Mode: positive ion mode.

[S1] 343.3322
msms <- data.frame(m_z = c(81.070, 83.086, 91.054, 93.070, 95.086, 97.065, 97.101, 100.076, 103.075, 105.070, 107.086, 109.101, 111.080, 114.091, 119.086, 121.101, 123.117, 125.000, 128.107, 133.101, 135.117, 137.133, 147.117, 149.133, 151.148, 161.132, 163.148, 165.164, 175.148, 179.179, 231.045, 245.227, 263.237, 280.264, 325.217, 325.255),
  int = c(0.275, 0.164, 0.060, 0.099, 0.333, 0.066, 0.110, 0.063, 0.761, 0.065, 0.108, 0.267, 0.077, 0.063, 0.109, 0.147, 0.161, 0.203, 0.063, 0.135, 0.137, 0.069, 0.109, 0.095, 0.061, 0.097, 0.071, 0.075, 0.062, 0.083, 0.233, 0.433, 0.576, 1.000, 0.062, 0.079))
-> Small ions: 165.164 C12H21+, 151.148 C11H19+, 137.133 C10H17+, 135.117 C10H15+, 133.101 C10H13+, 128.107 C7H14NO+, 123.117 C9H15+, 121.101 C9H13+, 119.086 C9H11+, 114.091 C6H12NO+, 111.080 C7H11O+, 109.101 C8H13+, 107.086 C8H11+, 105.070 C8H9+, 103.075 C5H11O2+, 100.076 C5H10NO+, 97.101 C7H13+, 97.065 C6H9O+, 95.086 C7H11+, 93.070 C7H9+, 91.054 C7H7+, 83.086 C6H11+, 81.070 C6H9+. Tentative formulas, best first: C20H43N2O2+ (score 0.24, explains 76%). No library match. It comes off at 604 s.

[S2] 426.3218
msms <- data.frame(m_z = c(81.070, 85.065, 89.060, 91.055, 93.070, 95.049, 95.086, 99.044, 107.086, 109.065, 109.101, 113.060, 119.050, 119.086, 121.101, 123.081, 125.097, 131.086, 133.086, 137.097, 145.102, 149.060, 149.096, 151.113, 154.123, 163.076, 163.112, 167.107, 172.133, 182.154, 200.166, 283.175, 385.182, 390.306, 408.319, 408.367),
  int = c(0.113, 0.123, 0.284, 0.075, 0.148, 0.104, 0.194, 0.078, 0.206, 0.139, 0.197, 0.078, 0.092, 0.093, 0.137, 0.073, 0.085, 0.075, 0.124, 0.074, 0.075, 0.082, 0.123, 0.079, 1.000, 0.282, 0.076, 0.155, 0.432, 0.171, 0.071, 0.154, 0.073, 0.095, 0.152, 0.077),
  ion = c("C6H9+", "C5H9O+", NA, "C7H7+", "C7H9+", "C6H7O+", "C7H11+", "C5H7O2+", "C8H11+", "C7H9O+", "C8H13+", "C6H9O2+", "C8H7O+", "C9H11+", "C9H13+", "C8H11O+", "C8H13O+", "C10H11+", NA, "C9H13O+", "C11H13+", "C9H9O2+", "C10H13O+", "C10H15O+", "C9H16NO+", "C10H11O2+", "C11H15O+", "C10H15O2+", "C9H18NO2+", "C11H20NO+", NA, NA, NA, NA, NA, NA))
-> Tentative composition C24H44NO5+. A better scan would help confirm this. It comes off at 598 s.

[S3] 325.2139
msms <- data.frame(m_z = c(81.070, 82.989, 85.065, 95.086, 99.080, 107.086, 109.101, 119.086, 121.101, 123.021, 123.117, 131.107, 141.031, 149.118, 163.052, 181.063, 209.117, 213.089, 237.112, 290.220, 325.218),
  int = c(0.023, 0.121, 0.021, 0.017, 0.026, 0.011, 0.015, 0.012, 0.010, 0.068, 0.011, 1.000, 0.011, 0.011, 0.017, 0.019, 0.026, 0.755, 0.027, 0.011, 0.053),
  ion = c(NA, "H4O3P+", NA, NA, NA, NA, NA, NA, NA, "C3H8O3P+", NA, "C7H15O2+", NA, NA, NA, NA, NA, "C7H18O5P+", NA, NA, "C15H34O5P+ precursor"))
-> Tentative composition C15H34O5P+. It comes off at 613 s.

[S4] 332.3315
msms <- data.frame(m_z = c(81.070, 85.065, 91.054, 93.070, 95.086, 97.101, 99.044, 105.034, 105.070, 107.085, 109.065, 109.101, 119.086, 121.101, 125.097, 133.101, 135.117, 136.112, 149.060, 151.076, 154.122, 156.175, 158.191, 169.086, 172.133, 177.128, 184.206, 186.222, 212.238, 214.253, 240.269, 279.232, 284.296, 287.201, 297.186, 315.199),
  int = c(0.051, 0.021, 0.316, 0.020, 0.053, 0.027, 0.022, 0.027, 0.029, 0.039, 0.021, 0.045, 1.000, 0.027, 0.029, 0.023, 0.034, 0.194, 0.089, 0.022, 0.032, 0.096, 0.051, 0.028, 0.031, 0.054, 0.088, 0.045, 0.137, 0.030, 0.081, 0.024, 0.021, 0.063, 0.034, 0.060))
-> Tentative formulas, best first: C23H42N+ (score 0.78, explains 77%). Under C23H42N+: fragment formulas: 240.269 C16H34N+, 212.238 C14H30N+, 186.222 C12H28N+, 184.206 C12H26N+, 158.191 C10H24N+, 156.175 C10H22N+, 136.112 C9H14N+, 119.086 C9H11+, 109.101 C8H13+, 95.086 C7H11+, 91.054 C7H7+, 81.070 C6H9+. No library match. It comes off at 604 s.

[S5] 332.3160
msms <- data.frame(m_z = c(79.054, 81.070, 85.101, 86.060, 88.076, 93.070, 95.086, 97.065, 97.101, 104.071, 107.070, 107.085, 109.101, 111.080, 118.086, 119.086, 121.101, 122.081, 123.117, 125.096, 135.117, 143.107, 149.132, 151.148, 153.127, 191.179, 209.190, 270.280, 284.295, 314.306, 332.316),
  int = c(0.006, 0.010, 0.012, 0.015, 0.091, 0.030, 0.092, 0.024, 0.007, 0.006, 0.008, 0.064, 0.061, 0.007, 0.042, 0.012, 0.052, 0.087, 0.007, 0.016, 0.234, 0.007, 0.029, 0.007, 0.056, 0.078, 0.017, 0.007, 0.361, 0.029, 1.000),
  ion = c(NA, NA, NA, "C4H8NO+", "C4H10NO+", "C7H9+", "C7H11+", "C6H9O+", NA, NA, NA, "C8H11+", "C8H13+", NA, "C5H12NO2+", NA, "C9H13+", "C4H12NO3+", NA, "C8H13O+", "C10H15+", NA, "C11H17+", NA, "C10H17O+", NA, NA, NA, "C18H38NO+ (CH4O2 lost)", "C19H40NO2+ (H2O lost)", "C19H42NO3+ precursor"))
-> Tentative composition C19H42NO3+. A better scan would help confirm this. It comes off at 585 s.

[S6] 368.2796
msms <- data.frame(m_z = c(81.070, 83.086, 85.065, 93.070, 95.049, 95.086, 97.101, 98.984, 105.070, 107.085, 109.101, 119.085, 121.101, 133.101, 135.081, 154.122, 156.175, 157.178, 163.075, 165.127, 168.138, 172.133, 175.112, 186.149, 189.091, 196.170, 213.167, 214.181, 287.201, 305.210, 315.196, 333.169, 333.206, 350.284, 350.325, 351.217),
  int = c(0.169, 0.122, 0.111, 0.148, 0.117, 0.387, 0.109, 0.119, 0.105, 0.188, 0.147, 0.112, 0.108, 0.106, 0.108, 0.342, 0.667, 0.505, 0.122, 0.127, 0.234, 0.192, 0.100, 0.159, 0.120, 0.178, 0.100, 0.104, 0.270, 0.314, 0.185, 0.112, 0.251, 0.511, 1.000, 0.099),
  ion = c("C6H9+", "C6H11+", "C5H9O+", "C7H9+", "C6H7O+", "C7H11+", "C7H13+", NA, "C8H9+", "C8H11+", "C8H13+", "C9H11+", "C9H13+", "C10H13+", "C9H11O+", "C9H16NO+", "C10H22N+", NA, "C10H11O2+", "C11H17O+", "C10H18NO+", "C9H18NO2+", "C12H15O+", "C10H20NO2+", "C12H13O2+", "C12H22NO+", NA, "C12H24NO2+", "C19H27O2+ (C2H11NO2 lost)", "C19H29O3+ (C2H9NO lost)", NA, NA, NA, NA, NA, NA))
-> Composition C21H38NO4+; not identified further. A better scan would help confirm this. It comes off at 569 s.

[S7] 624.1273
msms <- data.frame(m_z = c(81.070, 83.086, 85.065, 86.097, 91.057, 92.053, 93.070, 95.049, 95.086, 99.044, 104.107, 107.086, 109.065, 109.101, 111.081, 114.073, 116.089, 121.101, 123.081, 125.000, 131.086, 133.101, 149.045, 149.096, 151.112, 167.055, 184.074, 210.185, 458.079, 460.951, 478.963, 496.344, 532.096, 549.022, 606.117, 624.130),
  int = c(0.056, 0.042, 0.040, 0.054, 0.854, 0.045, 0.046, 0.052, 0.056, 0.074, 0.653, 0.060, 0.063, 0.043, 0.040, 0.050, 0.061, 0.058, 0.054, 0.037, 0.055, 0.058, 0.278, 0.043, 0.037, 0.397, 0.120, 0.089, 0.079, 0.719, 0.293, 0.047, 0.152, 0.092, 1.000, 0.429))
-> Losses from the precursor: H2O to 606.117. Small ions: 149.045 C5H9O5+, 133.101 C10H13+, 131.086 C10H11+, 121.101 C9H13+, 109.065 C7H9O+, 107.086 C8H11+, 104.107 C5H14NO+, 99.044 C5H7O2+, 95.086 C7H11+, 95.049 C6H7O+, 86.097 C5H12N+, 81.070 C6H9+. Possible markers: 104.107 (choline). No formula scored well. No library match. It comes off at 590 s.

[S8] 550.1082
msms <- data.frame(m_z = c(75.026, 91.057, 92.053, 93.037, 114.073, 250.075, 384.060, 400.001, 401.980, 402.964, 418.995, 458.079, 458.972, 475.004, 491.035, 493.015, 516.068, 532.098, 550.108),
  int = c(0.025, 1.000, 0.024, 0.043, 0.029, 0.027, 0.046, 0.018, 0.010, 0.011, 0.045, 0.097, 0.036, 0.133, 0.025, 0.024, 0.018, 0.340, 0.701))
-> Losses from the precursor: H2O to 532.098. Tentative formulas, best first: C17H28NO17S+ (score 0.14, explains 68%). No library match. It comes off at 587 s.

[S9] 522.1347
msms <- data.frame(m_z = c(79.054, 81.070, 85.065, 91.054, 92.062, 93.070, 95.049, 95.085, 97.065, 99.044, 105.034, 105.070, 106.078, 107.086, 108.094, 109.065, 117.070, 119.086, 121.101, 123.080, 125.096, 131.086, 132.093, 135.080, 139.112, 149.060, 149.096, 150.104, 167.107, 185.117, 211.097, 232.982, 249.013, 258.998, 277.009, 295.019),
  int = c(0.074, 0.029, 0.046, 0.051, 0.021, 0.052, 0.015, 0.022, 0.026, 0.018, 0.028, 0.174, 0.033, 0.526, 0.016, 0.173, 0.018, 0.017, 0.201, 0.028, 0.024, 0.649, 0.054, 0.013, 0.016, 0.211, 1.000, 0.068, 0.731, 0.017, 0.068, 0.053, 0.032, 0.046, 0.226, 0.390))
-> Small ions: 167.107 C10H15O2+, 149.096 C10H13O+, 131.086 C10H11+, 121.101 C9H13+, 109.065 C7H9O+, 107.086 C8H11+, 105.070 C8H9+, 93.070 C7H9+, 91.054 C7H7+, 79.054 C6H7+. Tentative formulas, best first: C18H30NNaO13P+ (score 0.19, explains 100%). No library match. It comes off at 612 s.

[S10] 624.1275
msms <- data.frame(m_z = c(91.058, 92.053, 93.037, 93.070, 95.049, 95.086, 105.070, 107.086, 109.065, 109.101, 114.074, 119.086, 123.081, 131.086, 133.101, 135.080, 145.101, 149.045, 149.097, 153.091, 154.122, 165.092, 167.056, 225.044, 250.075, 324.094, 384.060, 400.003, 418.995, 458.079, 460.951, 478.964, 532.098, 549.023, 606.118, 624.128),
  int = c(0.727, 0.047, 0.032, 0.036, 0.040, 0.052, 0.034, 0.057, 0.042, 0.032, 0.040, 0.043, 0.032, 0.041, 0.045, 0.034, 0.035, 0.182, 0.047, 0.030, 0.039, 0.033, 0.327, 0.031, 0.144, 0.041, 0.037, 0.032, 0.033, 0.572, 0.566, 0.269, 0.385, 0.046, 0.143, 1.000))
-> Losses from the precursor: H2O to 606.118. Small ions: 154.122 C9H16NO+, 133.101 C10H13+, 131.086 C10H11+, 119.086 C9H11+, 109.065 C7H9O+, 107.086 C8H11+, 95.086 C7H11+, 95.049 C6H7O+, 93.070 C7H9+. No formula scored well. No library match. It comes off at 605 s.

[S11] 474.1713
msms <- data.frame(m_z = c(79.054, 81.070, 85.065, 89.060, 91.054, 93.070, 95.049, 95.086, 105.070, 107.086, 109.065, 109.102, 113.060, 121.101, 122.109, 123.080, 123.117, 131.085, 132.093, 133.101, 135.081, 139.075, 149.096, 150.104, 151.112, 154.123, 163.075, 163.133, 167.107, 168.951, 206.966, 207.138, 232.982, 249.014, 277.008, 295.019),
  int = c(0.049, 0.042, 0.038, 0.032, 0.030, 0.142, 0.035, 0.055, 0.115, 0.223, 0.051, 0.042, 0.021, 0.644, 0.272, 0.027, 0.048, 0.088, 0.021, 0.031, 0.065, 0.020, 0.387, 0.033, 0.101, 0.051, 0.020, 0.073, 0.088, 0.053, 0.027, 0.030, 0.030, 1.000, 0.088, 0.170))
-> Small ions: 167.107 C10H15O2+, 163.133 C8H19O3+, 154.123 C9H16NO+, 151.112 C10H15O+, 149.096 C10H13O+, 135.081 C9H11O+, 131.085 C10H11+, 121.101 C9H13+, 109.065 C7H9O+, 107.086 C8H11+, 105.070 C8H9+, 95.086 C7H11+, 93.070 C7H9+. No formula scored well. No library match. It comes off at 610 s.

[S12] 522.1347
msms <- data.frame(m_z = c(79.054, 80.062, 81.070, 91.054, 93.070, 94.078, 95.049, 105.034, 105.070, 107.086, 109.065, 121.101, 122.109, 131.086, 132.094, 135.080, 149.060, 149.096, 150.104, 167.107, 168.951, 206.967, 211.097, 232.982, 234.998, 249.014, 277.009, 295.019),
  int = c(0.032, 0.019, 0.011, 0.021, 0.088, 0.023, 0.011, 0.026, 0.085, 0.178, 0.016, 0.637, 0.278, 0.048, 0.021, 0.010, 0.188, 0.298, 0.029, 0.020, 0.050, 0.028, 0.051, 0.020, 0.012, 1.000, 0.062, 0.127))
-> Small ions: 149.096 C10H13O+, 121.101 C9H13+, 107.086 C8H11+, 105.070 C8H9+, 93.070 C7H9+. No formula scored well. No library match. It comes off at 606 s.

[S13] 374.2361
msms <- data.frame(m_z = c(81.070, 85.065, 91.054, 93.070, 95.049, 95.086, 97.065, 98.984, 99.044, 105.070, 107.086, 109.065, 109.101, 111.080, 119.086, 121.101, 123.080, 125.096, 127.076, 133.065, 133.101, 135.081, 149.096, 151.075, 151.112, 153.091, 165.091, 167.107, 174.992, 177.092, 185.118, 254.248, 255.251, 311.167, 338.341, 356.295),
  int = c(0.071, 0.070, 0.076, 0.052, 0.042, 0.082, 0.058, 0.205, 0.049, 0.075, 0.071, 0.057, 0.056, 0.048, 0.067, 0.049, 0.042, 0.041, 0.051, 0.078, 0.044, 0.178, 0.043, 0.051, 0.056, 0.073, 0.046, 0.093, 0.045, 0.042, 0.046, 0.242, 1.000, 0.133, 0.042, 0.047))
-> Small ions: 153.091 C9H13O2+, 151.112 C10H15O+, 151.075 C9H11O2+, 135.081 C9H11O+, 127.076 C7H11O2+, 119.086 C9H11+, 109.101 C8H13+, 109.065 C7H9O+, 107.086 C8H11+, 105.070 C8H9+, 97.065 C6H9O+, 95.086 C7H11+, 93.070 C7H9+, 91.054 C7H7+, 85.065 C5H9O+, 81.070 C6H9+. No formula scored well. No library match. It comes off at 572 s.

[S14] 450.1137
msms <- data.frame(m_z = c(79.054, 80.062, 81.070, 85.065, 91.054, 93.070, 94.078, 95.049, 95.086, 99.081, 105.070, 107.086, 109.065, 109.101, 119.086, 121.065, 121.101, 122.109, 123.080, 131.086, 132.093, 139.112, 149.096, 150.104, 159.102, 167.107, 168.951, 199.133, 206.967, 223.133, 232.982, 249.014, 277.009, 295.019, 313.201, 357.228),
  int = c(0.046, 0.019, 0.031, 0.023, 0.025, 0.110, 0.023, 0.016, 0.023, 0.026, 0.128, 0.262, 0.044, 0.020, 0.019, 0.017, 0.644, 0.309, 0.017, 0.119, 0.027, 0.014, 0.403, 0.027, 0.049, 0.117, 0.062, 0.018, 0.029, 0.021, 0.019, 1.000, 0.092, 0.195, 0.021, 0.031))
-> Small ions: 167.107 C10H15O2+, 149.096 C10H13O+, 131.086 C10H11+, 121.101 C9H13+, 107.086 C8H11+, 105.070 C8H9+, 93.070 C7H9+. Tentative formulas, best first: C15H26NNaO11P+ (score 0.16, explains 94%). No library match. It comes off at 614 s.

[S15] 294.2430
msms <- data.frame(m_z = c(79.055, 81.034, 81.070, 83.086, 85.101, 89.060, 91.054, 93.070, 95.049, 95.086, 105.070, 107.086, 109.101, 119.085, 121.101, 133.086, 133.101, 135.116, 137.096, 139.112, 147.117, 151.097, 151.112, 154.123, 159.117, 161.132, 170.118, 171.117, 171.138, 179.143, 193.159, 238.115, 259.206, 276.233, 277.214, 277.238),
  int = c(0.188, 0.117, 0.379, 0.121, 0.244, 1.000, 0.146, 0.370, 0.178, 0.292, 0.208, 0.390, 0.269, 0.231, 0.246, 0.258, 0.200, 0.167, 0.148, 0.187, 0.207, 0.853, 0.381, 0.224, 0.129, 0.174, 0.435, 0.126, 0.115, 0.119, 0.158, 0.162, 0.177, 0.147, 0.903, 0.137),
  ion = c("C6H7+", "C5H5O+", "C6H9+", "C6H11+", "C6H13+", NA, "C7H7+", "C7H9+", "C6H7O+", "C7H11+", "C8H9+", "C8H11+", "C8H13+", "C9H11+", "C9H13+", NA, "C10H13+", "C10H15+", "C9H13O+", "C9H15O+", "C11H15+", NA, "C10H15O+", "C9H16NO+", "C12H15+", "C12H17+", "C9H16NO2+", NA, "C10H19O2+", "C12H19O+", "C13H21O+", NA, "C18H27O+ (H2O + NH3 lost)", "C18H30NO+ (H2O lost)", NA, NA))
-> A weak lead: FA 18:3;O amide, C18H31NO2, [M+H]+. It comes off at 608 s.

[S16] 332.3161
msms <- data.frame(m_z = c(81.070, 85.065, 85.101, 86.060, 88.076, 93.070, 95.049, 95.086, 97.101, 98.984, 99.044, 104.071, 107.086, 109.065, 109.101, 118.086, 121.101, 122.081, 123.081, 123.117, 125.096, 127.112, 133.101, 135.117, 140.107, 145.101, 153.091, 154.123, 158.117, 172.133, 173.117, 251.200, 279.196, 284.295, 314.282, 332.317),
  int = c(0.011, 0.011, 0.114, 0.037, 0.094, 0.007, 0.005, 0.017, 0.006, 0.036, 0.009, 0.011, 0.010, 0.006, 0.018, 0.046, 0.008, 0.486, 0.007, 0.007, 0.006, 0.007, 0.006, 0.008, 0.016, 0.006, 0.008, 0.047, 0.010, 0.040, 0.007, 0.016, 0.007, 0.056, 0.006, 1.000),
  ion = c(NA, NA, "C6H13+", "C4H8NO+", "C4H10NO+", NA, NA, NA, NA, NA, NA, NA, NA, NA, NA, "C5H12NO2+", NA, "C4H12NO3+", NA, NA, NA, NA, NA, NA, NA, NA, NA, "C9H16NO+", NA, "C9H18NO2+", NA, NA, NA, "C18H38NO+ (CH4O2 lost)", NA, "C19H42NO3+ precursor"))
-> Tentative composition C19H42NO3+. It comes off at 574 s.

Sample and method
Source given for the study: environmental samples
Instrument: Q Exactive
Study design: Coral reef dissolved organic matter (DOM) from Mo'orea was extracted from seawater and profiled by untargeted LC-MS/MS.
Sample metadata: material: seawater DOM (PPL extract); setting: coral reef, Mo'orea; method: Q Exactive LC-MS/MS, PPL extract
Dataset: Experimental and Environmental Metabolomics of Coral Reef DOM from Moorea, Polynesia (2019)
